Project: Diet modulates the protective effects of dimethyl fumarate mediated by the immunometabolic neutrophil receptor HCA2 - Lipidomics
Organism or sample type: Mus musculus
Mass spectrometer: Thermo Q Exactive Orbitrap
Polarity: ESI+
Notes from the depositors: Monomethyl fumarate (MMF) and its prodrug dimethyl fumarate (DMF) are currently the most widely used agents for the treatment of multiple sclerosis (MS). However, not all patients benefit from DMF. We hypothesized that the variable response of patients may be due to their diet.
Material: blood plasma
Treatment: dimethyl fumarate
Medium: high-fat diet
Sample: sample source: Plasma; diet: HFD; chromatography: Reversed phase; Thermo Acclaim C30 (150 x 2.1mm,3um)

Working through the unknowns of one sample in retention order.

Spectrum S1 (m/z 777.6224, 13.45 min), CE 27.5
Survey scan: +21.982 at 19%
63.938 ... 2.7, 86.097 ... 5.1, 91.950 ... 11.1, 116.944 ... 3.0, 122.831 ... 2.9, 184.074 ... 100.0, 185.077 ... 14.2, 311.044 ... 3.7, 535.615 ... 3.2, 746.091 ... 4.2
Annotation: Likely the lipid PC 35:0 (C43H86NO8P, [M+H]+). What was isolated is the M+1 isotope of that ion. Confidence 0.71.

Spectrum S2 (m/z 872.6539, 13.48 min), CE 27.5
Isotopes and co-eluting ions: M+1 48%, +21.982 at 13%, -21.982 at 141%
86.097 ... 11.8 (C5H12N+), 91.951 ... 16.7, 146.982 ... 9.8 (C2H5NaO4P+), 160.025 ... 2.9, 184.074 ... 100.0, 246.204 ... 4.0, 340.658 ... 3.7, 404.859 ... 3.5, 689.583 ... 3.7, 813.578 ... 4.4 (C47H83NaO7P+)
Annotation: Best ion formula, uncertain: C50H92NNaO7P+. Another ion of the same compound would help confirm this. Confidence 0.86.

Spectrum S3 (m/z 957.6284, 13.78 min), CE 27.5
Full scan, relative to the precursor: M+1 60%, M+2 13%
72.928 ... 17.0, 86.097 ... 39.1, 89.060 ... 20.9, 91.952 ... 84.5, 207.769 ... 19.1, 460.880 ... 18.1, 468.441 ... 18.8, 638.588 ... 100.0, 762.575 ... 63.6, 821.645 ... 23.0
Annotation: Small ions: 89.060 C4H9O2+, 86.097 C5H12N+. Commonly read as 89.060 (polyethylene glycol unit), 86.097 (leucine or isoleucine immonium), though other structures fit.

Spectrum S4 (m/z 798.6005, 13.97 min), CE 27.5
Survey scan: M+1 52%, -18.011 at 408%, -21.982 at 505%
86.097 ... 16.9 (C5H12N+), 91.949 ... 11.9, 146.982 ... 50.8, 166.096 ... 4.6, 180.000 ... 4.2, 184.074 ... 100.0 (C5H15NO4P+), 210.260 ... 5.2, 474.021 ... 4.9, 593.546 ... 5.2, 615.530 ... 13.2
Annotation: C45H85NO8P+; most likely C45H84NO8P as [M+H]+. No structure assigned. Likely class: Glycerophospholipids. This scan alone may not settle the call. Confidence 0.93.

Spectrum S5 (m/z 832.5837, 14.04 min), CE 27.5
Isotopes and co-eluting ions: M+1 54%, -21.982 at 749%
58.909 ... 7.8, 75.094 ... 7.6, 86.097 ... 28.7 (C5H12N+), 91.950 ... 25.6, 146.982 ... 52.8, 184.074 ... 100.0 (C5H15NO4P+), 185.077 ... 14.1, 233.215 ... 9.8, 649.515 ... 43.6
Annotation: C48H83NO8P+; most likely C48H82NO8P as [M+H]+. No structure assigned. Likely class: Glycerophospholipids. This scan alone may not settle the call. Confidence 0.90.

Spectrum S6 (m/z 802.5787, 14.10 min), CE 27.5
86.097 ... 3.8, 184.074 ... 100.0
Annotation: Best ion formula, uncertain: C45H82NNaO7P+. Likely class: Glycerophospholipids. Another ion of the same compound would help confirm this. Confidence 0.84. The spectrum may be mixed.

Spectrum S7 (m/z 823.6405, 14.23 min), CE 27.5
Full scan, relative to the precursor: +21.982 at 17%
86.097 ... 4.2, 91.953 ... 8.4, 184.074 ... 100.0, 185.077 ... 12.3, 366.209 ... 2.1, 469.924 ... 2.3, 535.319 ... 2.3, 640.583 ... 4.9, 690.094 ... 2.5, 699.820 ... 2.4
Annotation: Likely the lipid PC O-40:5 (C48H88NO7P, [M+H]+). What was isolated is the M+1 isotope of that ion. Confidence 0.78.

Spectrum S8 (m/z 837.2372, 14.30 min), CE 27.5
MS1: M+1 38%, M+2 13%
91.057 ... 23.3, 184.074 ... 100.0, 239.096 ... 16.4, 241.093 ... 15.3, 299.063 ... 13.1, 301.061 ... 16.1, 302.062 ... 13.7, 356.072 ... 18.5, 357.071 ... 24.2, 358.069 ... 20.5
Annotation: Unassigned.

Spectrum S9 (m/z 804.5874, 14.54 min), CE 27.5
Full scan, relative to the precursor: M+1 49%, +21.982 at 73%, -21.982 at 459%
71.086 ... 8.7 (C5H11+), 86.096 ... 7.8 (C5H12N+), 91.952 ... 45.5, 120.967 ... 15.4, 164.010 ... 18.1, 184.074 ... 100.0 (C5H15NO4P+), 192.036 ... 7.4, 385.274 ... 9.6, 517.193 ... 7.0, 641.587 ... 11.9 (C43H77O3+)
Annotation: Composition C47H83NO7P+; not identified further. Likely class: Glycerophospholipids. This scan alone may not settle the call. Confidence 0.97.

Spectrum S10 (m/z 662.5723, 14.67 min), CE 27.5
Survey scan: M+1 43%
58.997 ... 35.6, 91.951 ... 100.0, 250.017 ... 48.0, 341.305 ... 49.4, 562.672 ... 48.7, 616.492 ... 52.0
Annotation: Best ion formula, uncertain: C41H76NO5+. Much of the strong signal is not assigned to this ion.

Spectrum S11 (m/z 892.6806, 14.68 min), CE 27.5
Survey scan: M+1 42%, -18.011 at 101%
86.097 ... 5.1 (C5H12N+), 91.950 ... 16.4, 91.956 ... 6.1, 146.982 ... 5.2, 167.980 ... 6.6, 184.074 ... 100.0 (C5H15NO4P+), 507.199 ... 5.5, 576.578 ... 4.4, 583.738 ... 4.6, 824.556 ... 46.4
Annotation: C52H95NO8P+; most likely C52H94NO8P as [M+H]+. No structure assigned. Likely class: Glycerophospholipids. Confidence 0.86.

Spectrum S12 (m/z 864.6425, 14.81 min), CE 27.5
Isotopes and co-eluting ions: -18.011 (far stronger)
86.097 ... 19.6 (C5H12N+), 91.953 ... 40.7, 139.076 ... 11.5 (C8H11O2+), 139.113 ... 10.7 (C9H15O+), 184.074 ... 100.0, 202.933 ... 11.8, 217.805 ... 12.0, 217.950 ... 12.5, 611.616 ... 13.0, 779.545 ... 16.5
Annotation: Best ion formula, uncertain: C48H92NNaO8P+. Another ion of the same compound would help confirm this. Confidence 0.79.

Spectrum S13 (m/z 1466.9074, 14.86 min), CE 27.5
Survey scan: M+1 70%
117.057 ... 10.1, 126.054 ... 12.9 (C6H8NO2+), 144.066 ... 10.7 (C6H10NO3+), 170.827 ... 9.5, 186.077 ... 35.6 (C8H12NO4+), 204.088 ... 34.8 (C8H14NO5+), 264.269 ... 100.0 (C18H34N+), 717.445 ... 11.5, 806.674 ... 10.7, 906.588 ... 10.8
Annotation: Best ion formula, uncertain: C73H132N3O26+. Confidence 0.86.

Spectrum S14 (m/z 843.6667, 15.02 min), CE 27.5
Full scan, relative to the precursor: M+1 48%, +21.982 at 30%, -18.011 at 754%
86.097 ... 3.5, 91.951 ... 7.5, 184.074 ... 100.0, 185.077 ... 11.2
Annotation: [M+H]+ of PC 40:2, C48H92NO8P. What was isolated is the M+1 isotope of that ion. Confidence 0.92.

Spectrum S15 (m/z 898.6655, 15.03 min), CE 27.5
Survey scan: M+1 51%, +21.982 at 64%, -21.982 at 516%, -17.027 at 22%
69.070 ... 20.2 (C5H9+), 74.039 ... 18.4, 86.097 ... 74.2 (C5H12N+), 91.951 ... 100.0, 146.982 ... 95.7 (C2H5NaO4P+), 426.228 ... 24.8, 426.405 ... 22.1 (C28H53NNa+), 715.596 ... 66.7, 839.591 ... 46.4 (C49H85NaO7P+)
Annotation: Best ion formula, uncertain: C52H94NNaO7P+. Likely class: Glycerophospholipids. Confidence 0.87.

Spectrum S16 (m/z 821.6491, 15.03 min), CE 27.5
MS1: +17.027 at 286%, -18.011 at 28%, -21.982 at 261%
86.097 ... 20.8 (C5H12N+), 91.950 ... 28.2, 146.982 ... 15.5 (C2H5NaO4P+), 184.074 ... 100.0, 185.077 ... 27.1, 331.918 ... 8.8, 430.382 ... 8.6, 469.269 ... 8.5 (C23H43NaO6P+), 638.585 ... 62.4, 762.573 ... 13.2
Annotation: Best ion formula, uncertain: C46H91N2NaO6P+. Confidence 0.74.

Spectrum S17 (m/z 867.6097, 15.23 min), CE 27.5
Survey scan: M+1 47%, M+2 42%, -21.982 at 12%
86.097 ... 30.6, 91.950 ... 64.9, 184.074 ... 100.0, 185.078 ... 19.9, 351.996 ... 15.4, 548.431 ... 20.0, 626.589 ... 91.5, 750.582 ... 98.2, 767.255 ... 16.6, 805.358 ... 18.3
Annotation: Small ions: 86.097 C5H12N+.

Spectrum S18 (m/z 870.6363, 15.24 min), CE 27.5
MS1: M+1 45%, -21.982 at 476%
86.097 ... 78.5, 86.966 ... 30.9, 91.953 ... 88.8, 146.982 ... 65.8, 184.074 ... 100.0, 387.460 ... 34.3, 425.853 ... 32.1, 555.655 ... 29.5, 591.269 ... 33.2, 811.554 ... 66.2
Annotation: Best ion formula, uncertain: C50H90NNaO7P+. Another ion of the same compound would help confirm this.

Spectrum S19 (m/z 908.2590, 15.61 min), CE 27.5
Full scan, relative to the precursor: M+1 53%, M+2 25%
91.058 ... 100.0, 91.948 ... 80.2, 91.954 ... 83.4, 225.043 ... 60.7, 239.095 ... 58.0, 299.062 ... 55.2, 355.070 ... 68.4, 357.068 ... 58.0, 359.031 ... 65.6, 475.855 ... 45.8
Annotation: Reads as siloxane background ion. This scan alone may not settle the call. Confidence 0.93.

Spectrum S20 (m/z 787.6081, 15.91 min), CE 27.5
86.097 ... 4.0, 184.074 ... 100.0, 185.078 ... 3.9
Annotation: Composition C44H85NO8P+; not identified further. Likely class: Glycerophospholipids. What was isolated is the M+1 isotope of that ion. Confidence 0.92. The spectrum may be mixed.

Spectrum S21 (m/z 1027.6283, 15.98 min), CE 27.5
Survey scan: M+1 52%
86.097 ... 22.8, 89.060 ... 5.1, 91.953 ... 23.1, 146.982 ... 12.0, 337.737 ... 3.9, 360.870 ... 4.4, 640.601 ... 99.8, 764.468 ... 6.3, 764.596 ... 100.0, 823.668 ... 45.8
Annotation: Small ions: 89.060 C4H9O2+, 86.097 C5H12N+. Commonly read as 86.097 (leucine or isoleucine immonium), though other structures fit.

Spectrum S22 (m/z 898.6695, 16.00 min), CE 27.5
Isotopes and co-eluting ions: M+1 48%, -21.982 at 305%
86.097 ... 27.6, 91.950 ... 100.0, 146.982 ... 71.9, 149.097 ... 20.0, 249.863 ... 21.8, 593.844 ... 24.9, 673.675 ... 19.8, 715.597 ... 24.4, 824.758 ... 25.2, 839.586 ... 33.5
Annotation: Best ion formula, uncertain: C52H94NNaO7P+. Another ion of the same compound would help confirm this.

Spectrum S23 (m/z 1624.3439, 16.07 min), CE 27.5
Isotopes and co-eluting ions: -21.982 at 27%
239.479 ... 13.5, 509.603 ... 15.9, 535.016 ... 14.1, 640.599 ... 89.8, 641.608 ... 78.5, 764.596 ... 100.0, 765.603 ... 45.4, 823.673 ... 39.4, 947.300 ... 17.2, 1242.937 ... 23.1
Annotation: Best ion formula, uncertain: C92H186N4NaO12P2+. Another ion of the same compound would help confirm this. Much of the strong signal is not assigned to this ion.

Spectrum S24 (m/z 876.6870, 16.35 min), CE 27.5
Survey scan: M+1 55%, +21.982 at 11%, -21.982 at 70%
86.097 ... 4.2 (C5H12N+), 91.953 ... 18.8, 103.914 ... 3.4, 146.982 ... 5.0, 184.074 ... 100.0 (C5H15NO4P+), 270.122 ... 4.0, 527.870 ... 4.7
Annotation: C52H95NO7P+; most likely C52H94NO7P as [M+H]+. No structure assigned. Confidence 0.72.

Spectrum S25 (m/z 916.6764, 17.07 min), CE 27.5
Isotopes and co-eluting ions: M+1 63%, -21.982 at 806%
86.097 ... 26.8 (C5H12N+), 91.952 ... 64.5, 95.086 ... 18.0 (C7H11+), 146.982 ... 68.7 (C2H5NaO4P+), 224.783 ... 14.1, 308.051 ... 15.7, 380.859 ... 15.0, 733.616 ... 100.0, 857.592 ... 22.7
Annotation: Likely the lipid PC 44:4 (C52H96NO8P, [M+Na]+). Another ion of the same compound would help confirm this. Confidence 0.88.

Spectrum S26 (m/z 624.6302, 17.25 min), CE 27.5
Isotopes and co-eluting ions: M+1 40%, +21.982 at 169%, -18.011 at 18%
91.948 ... 37.2, 91.953 ... 40.5, 266.285 ... 28.2 (C18H36N+), 282.280 ... 38.5 (C18H36NO+), 284.295 ... 61.4 (C18H38NO+), 340.358 ... 23.6 (C22H46NO+), 360.173 ... 19.0, 543.769 ... 21.1, 606.621 ... 100.0 (C40H80NO2+), 615.040 ... 21.5
Annotation: C40H82NO3+; most likely C40H81NO3 as [M+H]+. No structure assigned. Likely class: Sphingolipids. Confidence 0.76.

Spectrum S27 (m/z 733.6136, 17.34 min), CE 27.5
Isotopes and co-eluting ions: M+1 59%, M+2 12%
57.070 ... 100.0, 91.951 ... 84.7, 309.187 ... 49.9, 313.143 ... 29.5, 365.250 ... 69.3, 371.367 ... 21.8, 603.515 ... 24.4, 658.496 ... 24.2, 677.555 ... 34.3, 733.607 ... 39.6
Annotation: Mass differences fit C4H8 to 677.555. Small ions: 57.070 C4H9+.

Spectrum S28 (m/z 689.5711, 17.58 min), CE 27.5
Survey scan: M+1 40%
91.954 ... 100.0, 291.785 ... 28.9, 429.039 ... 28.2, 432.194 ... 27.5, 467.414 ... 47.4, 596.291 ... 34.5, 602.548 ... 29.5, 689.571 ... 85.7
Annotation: Composition C41H78NaO6+; not identified further. Another ion of the same compound would help confirm this. Much of the strong signal is not assigned to this ion.

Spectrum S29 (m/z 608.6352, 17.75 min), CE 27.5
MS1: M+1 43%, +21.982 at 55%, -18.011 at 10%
65.902 ... 4.3, 69.070 ... 4.6 (C5H9+), 83.086 ... 5.9 (C6H11+), 91.953 ... 16.1, 97.101 ... 4.2 (C7H13+), 268.301 ... 100.0 (C18H38N+), 286.312 ... 11.2 (C18H40NO+), 340.358 ... 28.0 (C22H46NO+), 376.288 ... 4.5, 590.625 ... 32.3 (C40H80NO+)
Annotation: C40H82NO2+; most likely C40H81NO2 as [M+H]+. No structure assigned. Confidence 0.81.
Structure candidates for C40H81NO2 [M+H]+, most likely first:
  N-[(2S,3R)-3-hydroxyoctadecan-2-yl]docosanamide, CCCCCCCCCCCCCCCCCCCCCC(=O)NC(C)C(O)CCCCCCCCCCCCCCC: 30%
  other: 70%

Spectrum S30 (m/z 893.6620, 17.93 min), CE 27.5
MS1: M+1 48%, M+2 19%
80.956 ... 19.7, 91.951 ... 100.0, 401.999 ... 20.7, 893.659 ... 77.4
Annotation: Best ion formula, uncertain: C57H90NaO6+. Another ion of the same compound would help confirm this. Much of the strong signal is not assigned to this ion.
